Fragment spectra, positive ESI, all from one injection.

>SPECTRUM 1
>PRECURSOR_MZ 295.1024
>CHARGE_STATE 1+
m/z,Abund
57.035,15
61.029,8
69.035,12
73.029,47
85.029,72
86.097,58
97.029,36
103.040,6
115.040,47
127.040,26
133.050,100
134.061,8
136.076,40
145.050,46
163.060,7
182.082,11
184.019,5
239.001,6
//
By mass alone: 136.076 C8H10NO+, 127.040 C6H7O3+, 115.040 C5H7O3+, 103.040 C4H7O3+, 97.029 C5H5O2+, 86.097 C5H12N+, 85.029 C4H5O2+, 73.029 C3H5O2+, 69.035 C4H5O+. Possible markers: 136.076 (tyrosine immonium), 86.097 (leucine or isoleucine immonium). No confident formula. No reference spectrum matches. RT 384 s.

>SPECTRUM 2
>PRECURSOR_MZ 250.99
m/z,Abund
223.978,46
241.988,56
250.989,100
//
Reads as inorganic or metal-containing ion. Confidence 0.80. RT 401 s.

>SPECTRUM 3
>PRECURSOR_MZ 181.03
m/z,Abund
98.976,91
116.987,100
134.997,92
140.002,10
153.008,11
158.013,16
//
Reads as calcium adduct ion (CaC9H10Na+). Confidence 0.95. RT 447 s.

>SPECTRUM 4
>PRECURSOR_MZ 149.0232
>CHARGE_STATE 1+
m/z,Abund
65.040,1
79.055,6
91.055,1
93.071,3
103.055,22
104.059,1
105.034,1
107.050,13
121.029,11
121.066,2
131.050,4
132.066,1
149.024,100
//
By mass alone: 65.040 C5H5+. No confident formula. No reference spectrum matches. RT 440 s.

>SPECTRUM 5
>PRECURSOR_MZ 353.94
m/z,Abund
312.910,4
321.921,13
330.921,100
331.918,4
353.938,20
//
Reads as inorganic or metal-containing ion. Confidence 0.80. RT 359 s.

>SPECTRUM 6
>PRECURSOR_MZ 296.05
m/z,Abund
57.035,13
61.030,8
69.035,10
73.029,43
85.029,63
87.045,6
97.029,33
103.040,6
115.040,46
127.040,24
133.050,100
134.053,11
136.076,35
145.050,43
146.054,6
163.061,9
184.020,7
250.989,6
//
By mass alone: 127.040 C6H7O3+, 115.040 C5H7O3+, 103.040 C4H7O3+, 87.045 C4H7O2+, 85.029 C4H5O2+, 73.029 C3H5O2+, 69.035 C4H5O+. No confident formula. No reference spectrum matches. RT 358 s.

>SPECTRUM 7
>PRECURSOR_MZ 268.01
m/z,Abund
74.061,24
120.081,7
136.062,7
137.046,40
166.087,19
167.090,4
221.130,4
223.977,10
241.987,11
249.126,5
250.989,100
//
Reads as inorganic or metal-containing ion. This scan alone may not settle the call. Confidence 0.78. RT 399 s.

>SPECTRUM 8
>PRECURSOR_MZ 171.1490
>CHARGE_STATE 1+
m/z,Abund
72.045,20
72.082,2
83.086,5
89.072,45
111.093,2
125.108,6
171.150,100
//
By mass alone: 125.108 C7H13N2+, 89.072 C3H9N2O+, 83.086 C6H11+, 72.045 C3H6NO+. No confident formula. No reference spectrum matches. RT 486 s.

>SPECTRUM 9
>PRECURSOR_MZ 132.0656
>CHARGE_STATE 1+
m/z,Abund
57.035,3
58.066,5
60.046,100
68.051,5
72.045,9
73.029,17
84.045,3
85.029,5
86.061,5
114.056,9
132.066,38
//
By mass alone: 114.056 C5H8NO2+, 86.061 C4H8NO+, 73.029 C3H5O2+, 72.045 C3H6NO+. No confident formula. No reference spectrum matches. RT 356 s.

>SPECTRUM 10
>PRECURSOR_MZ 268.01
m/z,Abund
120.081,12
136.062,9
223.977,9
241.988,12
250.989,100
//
Reads as inorganic or metal-containing ion. This scan alone may not settle the call. Confidence 0.78. RT 346 s.

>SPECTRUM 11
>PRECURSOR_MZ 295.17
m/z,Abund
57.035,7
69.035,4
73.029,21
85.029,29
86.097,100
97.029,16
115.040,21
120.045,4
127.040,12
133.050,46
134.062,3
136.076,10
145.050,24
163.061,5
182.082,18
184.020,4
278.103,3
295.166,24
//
By mass alone: 97.029 C5H5O2+, 86.097 C5H12N+, 85.029 C4H5O2+, 73.029 C3H5O2+. Possible markers: 86.097 (leucine or isoleucine immonium). No confident formula. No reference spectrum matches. RT 392 s.

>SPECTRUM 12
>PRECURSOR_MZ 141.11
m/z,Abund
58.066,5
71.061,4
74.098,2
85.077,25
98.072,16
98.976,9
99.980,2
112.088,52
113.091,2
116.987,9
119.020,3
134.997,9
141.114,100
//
No confident formula. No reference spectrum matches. RT 475 s.

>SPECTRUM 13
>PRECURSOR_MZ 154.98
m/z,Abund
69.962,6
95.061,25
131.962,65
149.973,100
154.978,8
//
Reads as inorganic or metal-containing ion. Confidence 0.80. RT 476 s.

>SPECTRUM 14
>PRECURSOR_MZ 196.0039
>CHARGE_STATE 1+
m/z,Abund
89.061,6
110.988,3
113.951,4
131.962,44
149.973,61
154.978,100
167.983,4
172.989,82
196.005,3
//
Reads as inorganic or metal-containing ion. Confidence 0.80. RT 484 s.

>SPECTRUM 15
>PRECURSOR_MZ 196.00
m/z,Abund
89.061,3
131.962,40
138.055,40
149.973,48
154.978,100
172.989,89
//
Reads as inorganic or metal-containing ion. Confidence 0.80. RT 431 s.

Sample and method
Source: Avena barbata
Instrument: Q Exactive
Preparation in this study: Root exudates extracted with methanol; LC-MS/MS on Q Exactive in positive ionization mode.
This injection: extract: methanol; setting: hydroponic culture; material: root exudate; time: 9 weeks; method: positive mode, MS/MS, Q Exactive
Study: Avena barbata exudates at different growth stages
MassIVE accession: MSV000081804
